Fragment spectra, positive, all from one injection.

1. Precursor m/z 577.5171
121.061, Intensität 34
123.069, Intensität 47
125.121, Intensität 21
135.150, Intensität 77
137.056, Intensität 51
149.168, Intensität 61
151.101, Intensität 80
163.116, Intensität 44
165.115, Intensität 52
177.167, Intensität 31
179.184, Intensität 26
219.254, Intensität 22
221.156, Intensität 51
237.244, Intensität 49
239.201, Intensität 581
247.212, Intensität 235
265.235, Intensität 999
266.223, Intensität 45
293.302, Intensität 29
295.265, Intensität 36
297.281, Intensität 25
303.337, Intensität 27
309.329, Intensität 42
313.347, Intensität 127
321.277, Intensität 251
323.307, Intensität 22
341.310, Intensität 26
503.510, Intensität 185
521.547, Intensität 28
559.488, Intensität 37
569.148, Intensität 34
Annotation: Ion formula C37H69O4+; adduct and structure open. A better scan would help confirm this. RT = 72.1 min

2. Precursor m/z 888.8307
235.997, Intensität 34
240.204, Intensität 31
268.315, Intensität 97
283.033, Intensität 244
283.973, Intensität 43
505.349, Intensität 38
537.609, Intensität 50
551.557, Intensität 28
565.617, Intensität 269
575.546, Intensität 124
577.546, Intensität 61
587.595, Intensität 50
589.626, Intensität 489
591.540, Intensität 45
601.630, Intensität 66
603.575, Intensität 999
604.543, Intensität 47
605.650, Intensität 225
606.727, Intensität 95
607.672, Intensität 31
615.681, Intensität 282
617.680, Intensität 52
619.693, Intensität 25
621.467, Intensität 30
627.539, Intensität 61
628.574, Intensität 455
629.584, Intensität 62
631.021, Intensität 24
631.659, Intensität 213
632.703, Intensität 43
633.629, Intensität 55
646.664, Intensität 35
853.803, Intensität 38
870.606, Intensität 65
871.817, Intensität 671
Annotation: Ion formula probably C57H110NO5+. RT = 71.9 min

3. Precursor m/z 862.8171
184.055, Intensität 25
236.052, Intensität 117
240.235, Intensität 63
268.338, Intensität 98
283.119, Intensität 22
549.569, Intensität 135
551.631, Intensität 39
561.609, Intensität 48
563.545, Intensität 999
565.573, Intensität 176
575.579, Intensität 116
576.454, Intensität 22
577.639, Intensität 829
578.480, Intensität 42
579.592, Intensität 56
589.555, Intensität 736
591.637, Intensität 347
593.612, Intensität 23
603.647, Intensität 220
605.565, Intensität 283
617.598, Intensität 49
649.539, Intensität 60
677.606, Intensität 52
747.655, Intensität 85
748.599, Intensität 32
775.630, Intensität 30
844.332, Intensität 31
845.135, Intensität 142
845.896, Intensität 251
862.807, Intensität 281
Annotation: Ion formula probably C55H108NO5+. RT = 72.0 min

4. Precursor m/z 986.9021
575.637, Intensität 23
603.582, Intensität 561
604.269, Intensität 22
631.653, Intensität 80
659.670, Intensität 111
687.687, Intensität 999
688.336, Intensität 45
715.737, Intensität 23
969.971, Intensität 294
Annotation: Ion formula probably C63H120NO6+. A better scan would help confirm this. RT = 72.2 min

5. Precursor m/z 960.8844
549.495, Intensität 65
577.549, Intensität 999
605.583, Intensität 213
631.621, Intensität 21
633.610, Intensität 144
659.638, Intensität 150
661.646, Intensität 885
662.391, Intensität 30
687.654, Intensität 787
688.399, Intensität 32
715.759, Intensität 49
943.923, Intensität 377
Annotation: Likely formula C61H114O6 ([M+NH4]+, ion C61H118NO6+). Class: Glycerolipids. A better scan would help confirm this. RT = 72.3 min.
Assigned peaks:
577.549: C38H73O3+
605.583: C40H77O3+
661.646: C44H85O3+

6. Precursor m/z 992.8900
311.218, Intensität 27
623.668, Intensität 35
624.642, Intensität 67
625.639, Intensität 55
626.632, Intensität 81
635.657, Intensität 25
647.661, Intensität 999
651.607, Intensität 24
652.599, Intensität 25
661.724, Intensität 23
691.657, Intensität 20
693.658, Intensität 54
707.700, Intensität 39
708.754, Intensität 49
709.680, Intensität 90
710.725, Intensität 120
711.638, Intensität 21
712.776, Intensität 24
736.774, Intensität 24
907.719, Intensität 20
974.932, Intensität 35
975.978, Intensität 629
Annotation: Ion formula probably C65H118NO5+. A better scan would help confirm this. RT = 72.8 min

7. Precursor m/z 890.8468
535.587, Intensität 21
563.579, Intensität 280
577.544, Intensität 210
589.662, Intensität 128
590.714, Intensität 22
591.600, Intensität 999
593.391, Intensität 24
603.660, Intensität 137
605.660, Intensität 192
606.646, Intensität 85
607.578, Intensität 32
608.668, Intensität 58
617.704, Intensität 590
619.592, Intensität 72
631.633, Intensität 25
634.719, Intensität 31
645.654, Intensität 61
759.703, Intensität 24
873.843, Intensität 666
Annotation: Ion formula probably C57H112NO5+. A better scan would help confirm this. RT = 72.0 min

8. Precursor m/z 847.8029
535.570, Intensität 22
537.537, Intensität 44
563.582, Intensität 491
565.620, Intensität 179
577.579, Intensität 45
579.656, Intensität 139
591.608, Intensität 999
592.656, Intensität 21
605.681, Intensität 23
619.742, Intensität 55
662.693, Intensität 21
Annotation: Ion formula probably C55H107O5+. A better scan would help confirm this. RT = 72.6 min

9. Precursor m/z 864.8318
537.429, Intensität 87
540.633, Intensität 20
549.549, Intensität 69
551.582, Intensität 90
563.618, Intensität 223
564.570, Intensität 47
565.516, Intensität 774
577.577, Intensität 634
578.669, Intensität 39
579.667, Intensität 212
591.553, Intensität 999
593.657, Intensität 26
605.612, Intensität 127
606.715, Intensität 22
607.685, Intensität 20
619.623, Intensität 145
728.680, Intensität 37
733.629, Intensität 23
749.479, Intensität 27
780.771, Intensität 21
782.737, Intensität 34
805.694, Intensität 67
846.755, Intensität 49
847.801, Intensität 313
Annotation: Ion formula probably C55H110NO5+. RT = 72.3 min.
Assigned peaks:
565.516: C36H69O4+

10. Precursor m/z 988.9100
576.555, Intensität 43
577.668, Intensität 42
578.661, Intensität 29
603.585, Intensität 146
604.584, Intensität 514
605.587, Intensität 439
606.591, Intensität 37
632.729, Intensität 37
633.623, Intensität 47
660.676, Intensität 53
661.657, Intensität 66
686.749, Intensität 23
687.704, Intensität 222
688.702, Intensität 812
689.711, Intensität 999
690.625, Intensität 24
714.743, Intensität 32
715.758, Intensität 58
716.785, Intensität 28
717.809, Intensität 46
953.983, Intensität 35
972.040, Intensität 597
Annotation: Ion formula C63H120NO6+; adduct and structure open. The selected precursor is its M+2 isotope peak. RT = 72.4 min

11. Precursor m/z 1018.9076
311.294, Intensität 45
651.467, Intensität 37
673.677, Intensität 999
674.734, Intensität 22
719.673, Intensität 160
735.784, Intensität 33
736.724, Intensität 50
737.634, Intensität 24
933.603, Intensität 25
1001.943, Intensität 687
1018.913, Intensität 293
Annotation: Ion formula probably C67H120NO5+. This ion alone may not settle the call. RT = 72.4 min

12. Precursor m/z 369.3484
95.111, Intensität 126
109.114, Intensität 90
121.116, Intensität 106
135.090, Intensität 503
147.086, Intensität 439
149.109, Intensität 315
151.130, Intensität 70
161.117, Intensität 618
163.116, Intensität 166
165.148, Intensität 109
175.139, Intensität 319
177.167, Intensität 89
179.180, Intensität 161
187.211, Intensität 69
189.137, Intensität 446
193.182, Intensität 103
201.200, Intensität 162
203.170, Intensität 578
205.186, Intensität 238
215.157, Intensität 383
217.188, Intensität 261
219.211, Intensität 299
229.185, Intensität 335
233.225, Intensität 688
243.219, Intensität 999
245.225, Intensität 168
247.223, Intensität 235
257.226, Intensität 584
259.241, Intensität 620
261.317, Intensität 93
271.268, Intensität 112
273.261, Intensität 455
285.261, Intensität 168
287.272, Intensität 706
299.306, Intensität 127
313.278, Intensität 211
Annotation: Ion formula probably C27H45+. Some main peaks are unassigned, so the spectrum may be mixed. RT = 72.1 min

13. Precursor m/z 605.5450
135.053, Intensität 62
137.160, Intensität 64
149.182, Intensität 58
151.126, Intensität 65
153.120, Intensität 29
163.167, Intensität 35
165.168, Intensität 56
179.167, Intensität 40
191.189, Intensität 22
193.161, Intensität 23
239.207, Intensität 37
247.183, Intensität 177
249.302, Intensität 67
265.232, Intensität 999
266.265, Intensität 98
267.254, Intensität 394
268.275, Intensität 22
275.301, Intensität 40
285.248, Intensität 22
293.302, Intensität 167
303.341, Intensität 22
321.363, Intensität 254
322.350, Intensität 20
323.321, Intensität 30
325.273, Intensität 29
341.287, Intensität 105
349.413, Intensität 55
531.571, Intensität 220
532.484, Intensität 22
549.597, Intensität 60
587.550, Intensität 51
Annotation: Ion formula C39H73O4+; adduct and structure open. A better scan would help confirm this. RT = 72.6 min

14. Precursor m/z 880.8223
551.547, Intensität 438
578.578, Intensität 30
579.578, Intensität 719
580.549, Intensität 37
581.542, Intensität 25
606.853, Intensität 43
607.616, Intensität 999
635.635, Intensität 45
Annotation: Ion formula probably C55H110NO6+. RT = 72.9 min

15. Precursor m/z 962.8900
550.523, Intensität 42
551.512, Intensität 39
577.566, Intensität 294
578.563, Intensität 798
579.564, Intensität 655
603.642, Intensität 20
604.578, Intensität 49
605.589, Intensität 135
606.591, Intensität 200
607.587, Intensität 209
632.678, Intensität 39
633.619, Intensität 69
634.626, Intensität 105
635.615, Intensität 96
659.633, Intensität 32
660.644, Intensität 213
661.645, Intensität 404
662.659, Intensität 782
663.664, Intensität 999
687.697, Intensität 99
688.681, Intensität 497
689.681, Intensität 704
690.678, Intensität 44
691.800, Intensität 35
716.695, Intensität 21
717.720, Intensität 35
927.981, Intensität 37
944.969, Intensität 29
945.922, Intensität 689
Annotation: Ion formula probably C61H118NO6+. The selected precursor is its M+2 isotope peak. RT = 72.5 min

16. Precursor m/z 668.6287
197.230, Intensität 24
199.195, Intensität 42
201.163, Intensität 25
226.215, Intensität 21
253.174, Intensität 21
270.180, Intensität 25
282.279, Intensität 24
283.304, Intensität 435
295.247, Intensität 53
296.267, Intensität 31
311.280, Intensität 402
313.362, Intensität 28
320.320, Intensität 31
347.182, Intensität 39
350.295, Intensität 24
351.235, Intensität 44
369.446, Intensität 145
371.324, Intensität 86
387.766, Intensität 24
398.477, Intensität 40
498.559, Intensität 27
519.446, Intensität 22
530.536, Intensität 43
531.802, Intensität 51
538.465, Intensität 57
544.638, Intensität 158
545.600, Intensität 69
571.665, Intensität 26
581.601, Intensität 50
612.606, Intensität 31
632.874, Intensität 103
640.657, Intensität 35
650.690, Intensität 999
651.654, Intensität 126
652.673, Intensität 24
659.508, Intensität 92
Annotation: Ion formula probably C45H82NO2+. A better scan would help confirm this. Some main peaks are unassigned, so the spectrum may be mixed. RT = 72.1 min

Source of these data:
Organism or sample type: Homo sapiens
Mass spectrometer: LTQ Orbitrap Velos
Study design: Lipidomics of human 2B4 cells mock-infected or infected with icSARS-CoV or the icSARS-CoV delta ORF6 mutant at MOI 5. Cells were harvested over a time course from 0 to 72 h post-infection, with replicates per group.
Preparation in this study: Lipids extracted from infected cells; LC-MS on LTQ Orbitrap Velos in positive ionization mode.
Strain: 2B4
Time: 60 h post-infection
Treatment: icSARS-CoV delta ORF6 mutant infection
Material: cells
Dose: MOI 5
Method: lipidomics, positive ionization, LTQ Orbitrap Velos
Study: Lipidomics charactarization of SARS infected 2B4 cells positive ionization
